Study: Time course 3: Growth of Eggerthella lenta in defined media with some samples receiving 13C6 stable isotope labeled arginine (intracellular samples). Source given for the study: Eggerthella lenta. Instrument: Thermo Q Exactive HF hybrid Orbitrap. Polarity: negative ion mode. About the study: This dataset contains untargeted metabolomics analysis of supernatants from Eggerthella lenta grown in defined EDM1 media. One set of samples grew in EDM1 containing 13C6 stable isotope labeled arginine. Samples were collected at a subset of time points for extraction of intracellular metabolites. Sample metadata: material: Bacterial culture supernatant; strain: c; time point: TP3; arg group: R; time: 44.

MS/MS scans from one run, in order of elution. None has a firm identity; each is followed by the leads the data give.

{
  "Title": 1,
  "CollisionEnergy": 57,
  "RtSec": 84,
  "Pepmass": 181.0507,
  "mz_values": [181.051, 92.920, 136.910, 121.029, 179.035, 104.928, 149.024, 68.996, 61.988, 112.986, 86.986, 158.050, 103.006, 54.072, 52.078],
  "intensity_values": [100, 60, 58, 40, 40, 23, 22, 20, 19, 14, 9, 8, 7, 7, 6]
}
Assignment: Ion formula probably C9H9O4-. The spectrum may be mixed.

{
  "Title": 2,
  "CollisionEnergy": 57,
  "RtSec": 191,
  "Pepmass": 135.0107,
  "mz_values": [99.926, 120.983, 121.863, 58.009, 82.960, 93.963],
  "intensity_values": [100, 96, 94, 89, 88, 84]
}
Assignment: Likely inorganic or metal-containing ion.

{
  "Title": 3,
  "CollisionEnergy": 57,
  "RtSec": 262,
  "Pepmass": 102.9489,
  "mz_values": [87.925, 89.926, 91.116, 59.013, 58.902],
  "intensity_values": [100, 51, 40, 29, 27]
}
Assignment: Likely inorganic or metal-containing ion.

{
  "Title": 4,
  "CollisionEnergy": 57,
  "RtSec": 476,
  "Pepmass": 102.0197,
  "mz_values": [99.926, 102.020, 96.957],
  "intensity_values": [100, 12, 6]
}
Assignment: Ion formula C3H4NO3-; adduct and structure open. A better scan would help confirm this. The spectrum may be mixed.

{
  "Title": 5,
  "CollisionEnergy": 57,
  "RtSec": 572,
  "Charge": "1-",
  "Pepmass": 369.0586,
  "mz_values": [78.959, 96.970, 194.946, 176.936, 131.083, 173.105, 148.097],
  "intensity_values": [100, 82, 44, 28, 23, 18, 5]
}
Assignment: Likely inorganic or metal-containing ion.
